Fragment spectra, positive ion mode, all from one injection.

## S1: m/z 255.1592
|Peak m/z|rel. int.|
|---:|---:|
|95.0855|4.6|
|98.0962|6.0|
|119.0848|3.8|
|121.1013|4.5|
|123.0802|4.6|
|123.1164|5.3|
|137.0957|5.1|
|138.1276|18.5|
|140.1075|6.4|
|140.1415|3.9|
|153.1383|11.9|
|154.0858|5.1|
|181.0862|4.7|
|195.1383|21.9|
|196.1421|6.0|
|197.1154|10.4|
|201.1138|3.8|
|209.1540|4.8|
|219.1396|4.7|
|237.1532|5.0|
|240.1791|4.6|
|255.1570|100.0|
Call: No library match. Formula: undetermined. Losses from the precursor: CH2O2 to 209.1540, C2H4O2 to 195.1383, C5H8O4 to 123.1164. Fragments with one fitting formula: 138.1276 C9H16N+, 121.1013 C9H13+, 98.0962 C6H12N+, 95.0855 C7H11+. Retention time: 5.3 min.

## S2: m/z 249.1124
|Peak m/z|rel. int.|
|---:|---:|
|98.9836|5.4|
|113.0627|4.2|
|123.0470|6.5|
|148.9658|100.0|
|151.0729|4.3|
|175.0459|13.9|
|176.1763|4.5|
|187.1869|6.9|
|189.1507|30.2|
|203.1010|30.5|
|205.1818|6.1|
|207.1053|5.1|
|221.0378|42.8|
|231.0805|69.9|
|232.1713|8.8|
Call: Ion formula C14H17O4+; adduct and structure open. A better scan would help confirm this. Some main peaks are unassigned, so the spectrum may be mixed. Retention time: 5.4 min.

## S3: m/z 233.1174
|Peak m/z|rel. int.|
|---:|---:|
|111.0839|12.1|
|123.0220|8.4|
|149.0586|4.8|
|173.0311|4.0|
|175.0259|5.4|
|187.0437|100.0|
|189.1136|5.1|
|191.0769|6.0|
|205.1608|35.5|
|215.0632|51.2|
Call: Ion formula C14H17O3+; adduct and structure open. A better scan would help confirm this. Some main peaks are unassigned, so the spectrum may be mixed. Retention time: 5.5 min.

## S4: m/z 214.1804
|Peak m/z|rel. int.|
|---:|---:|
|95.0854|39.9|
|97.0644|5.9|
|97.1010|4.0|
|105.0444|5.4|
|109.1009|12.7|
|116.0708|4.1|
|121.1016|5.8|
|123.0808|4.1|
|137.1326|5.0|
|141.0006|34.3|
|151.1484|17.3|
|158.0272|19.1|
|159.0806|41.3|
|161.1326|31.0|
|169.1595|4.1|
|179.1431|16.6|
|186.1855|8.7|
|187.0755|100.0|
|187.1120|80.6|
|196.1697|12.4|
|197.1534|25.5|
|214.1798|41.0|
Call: Ion formula C12H24NO2+; adduct and structure open. Retention time: 5.7 min.

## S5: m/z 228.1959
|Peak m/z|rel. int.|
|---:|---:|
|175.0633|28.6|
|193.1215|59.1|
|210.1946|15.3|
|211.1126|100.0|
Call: Ion formula probably C13H26NO2+. A better scan would help confirm this. Some main peaks are unassigned, so the spectrum may be mixed. Retention time: 6.1 min.

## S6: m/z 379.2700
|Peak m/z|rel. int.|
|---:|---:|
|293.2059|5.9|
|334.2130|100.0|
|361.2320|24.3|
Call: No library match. Candidate ion formulas, none certain: C20H35N4O3+ (score 0.09, explains 40%). Losses from the precursor: C2H7N to 334.2130. Retention time: 6.1 min.

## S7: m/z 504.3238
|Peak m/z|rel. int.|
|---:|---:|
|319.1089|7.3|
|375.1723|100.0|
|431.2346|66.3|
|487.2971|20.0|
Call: Ion formula probably C29H47NO4P+. Retention time: 6.1 min.
Ranked candidates for C29H43O4P [M+NH4]+: CC(C)(C)c1cc2c(c(C(C)(C)C)c1)OP(=O)(O)Oc1c(cc(C(C)(C)C)cc1C(C)(C)C)C2 0.47 | none of these 0.53
Peak formulas, by exact mass: m/z 319.1089 C17H20O4P+ | m/z 375.1723 C21H28O4P+ | m/z 431.2346 C25H36O4P+ | m/z 487.2971 C29H44O4P+

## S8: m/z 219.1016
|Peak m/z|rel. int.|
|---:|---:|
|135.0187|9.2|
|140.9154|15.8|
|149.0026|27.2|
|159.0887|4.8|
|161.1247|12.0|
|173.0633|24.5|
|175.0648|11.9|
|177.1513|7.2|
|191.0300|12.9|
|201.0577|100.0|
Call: Ion formula C13H15O3+; adduct and structure open. A better scan would help confirm this. Some main peaks are unassigned, so the spectrum may be mixed. Retention time: 6.2 min.

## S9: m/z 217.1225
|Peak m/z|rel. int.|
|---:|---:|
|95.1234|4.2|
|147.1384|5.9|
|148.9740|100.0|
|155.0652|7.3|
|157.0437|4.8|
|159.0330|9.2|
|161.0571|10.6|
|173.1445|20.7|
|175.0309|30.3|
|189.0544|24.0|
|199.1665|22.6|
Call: Ion formula C14H17O2+; adduct and structure open. A better scan would help confirm this. Some main peaks are unassigned, so the spectrum may be mixed. Retention time: 6.4 min.

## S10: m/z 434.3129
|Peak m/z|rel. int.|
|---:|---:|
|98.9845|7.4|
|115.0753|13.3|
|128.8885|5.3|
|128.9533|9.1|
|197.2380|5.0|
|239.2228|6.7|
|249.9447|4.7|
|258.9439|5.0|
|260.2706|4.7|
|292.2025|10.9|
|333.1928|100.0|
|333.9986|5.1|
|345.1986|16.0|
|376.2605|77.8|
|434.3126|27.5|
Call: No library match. Formula: undetermined. Fragments with one fitting formula: 115.0753 C6H11O2+. Retention time: 6.6 min.

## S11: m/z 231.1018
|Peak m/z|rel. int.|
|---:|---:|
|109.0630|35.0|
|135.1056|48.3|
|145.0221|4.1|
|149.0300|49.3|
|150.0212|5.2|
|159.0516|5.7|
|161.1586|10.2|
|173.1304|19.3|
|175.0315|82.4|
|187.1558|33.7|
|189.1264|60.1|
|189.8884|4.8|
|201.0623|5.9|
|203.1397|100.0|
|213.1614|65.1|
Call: Ion formula C14H15O3+; adduct and structure open. A better scan would help confirm this. Some main peaks are unassigned, so the spectrum may be mixed. Retention time: 6.9 min.

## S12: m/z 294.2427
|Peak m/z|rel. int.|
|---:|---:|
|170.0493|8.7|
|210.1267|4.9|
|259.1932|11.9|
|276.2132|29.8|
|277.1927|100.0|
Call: Ion formula C18H32NO2+; adduct and structure open. A better scan would help confirm this. Some main peaks are unassigned, so the spectrum may be mixed. Retention time: 7.0 min.

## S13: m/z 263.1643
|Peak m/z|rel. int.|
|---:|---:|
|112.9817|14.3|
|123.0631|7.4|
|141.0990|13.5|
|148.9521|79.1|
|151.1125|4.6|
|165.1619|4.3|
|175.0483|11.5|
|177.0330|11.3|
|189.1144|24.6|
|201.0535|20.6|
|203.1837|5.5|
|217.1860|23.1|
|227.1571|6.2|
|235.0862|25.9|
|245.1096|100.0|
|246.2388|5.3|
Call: Ion formula C16H23O3+; adduct and structure open. A better scan would help confirm this. Some main peaks are unassigned, so the spectrum may be mixed. Retention time: 7.2 min.

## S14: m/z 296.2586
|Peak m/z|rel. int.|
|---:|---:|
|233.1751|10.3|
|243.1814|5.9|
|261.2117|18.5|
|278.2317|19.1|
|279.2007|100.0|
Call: Ion formula C18H34NO2+; adduct and structure open. A better scan would help confirm this. Some main peaks are unassigned, so the spectrum may be mixed. Retention time: 7.4 min.

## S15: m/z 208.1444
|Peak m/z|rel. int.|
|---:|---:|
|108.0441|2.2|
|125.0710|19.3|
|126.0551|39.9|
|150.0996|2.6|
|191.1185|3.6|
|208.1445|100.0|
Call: Ion formula probably C11H18N3O+. Retention time: 7.5 min.

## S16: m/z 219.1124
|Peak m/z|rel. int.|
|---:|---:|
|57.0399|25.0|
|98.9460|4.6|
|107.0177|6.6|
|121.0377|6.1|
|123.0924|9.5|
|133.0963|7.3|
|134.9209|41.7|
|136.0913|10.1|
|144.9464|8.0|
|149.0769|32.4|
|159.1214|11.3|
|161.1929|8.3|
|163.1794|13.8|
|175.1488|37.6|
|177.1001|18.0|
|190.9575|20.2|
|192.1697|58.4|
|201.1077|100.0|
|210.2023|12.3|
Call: Ion formula probably C12H15N2O2+. A better scan would help confirm this. Some main peaks are unassigned, so the spectrum may be mixed. Retention time: 7.7 min.

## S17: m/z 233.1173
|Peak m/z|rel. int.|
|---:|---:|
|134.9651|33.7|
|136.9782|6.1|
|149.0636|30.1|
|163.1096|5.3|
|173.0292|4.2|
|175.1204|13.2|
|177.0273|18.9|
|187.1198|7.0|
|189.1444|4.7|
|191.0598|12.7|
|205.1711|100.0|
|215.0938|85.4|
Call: Ion formula C14H17O3+; adduct and structure open. A better scan would help confirm this. Some main peaks are unassigned, so the spectrum may be mixed. Retention time: 8.2 min.

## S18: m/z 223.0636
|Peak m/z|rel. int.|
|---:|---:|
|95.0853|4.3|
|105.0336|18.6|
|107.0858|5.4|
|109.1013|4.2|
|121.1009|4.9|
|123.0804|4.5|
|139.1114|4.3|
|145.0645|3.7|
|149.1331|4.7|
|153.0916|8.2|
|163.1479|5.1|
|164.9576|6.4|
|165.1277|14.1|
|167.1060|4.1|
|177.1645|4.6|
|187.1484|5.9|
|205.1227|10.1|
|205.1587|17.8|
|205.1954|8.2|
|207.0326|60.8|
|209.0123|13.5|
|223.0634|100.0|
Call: Reads as siloxane background ion. A better scan would help confirm this. Retention time: 8.3 min.

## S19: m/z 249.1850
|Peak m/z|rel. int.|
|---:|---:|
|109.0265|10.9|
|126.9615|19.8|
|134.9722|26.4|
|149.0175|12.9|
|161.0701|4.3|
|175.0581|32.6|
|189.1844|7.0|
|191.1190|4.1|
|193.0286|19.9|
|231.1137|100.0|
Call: Ion formula C16H25O2+; adduct and structure open. A better scan would help confirm this. Some main peaks are unassigned, so the spectrum may be mixed. Retention time: 8.4 min.

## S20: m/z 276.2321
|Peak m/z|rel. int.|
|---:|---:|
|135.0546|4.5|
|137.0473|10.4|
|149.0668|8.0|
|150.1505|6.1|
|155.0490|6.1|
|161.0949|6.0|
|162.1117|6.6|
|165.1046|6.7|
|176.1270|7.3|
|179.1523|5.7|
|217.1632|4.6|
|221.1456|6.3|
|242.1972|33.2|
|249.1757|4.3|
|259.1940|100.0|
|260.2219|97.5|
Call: Ion formula probably C18H30NO+. A better scan would help confirm this. Some main peaks are unassigned, so the spectrum may be mixed. Retention time: 8.6 min.

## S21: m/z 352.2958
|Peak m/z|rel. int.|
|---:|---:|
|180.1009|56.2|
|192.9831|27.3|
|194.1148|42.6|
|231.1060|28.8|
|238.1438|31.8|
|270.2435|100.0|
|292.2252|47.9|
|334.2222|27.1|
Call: Ion formula probably C20H38N3O2+. Retention time: 8.7 min.

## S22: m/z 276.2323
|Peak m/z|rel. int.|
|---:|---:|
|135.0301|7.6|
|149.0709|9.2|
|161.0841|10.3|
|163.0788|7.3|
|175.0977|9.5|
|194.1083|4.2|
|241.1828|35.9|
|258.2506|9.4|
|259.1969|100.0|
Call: Ion formula C18H30NO+; adduct and structure open. A better scan would help confirm this. Some main peaks are unassigned, so the spectrum may be mixed. Retention time: 8.9 min.

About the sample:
Species: Homo sapiens
Mass spectrometer: LTQ Orbitrap Velos
Preparation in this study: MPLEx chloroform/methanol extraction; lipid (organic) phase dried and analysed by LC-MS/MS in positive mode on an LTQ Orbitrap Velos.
Method: lipidomics, positive mode
Time: 12 hours
Treatment: mock infection
Material: Calu-3 2B4 cells
Data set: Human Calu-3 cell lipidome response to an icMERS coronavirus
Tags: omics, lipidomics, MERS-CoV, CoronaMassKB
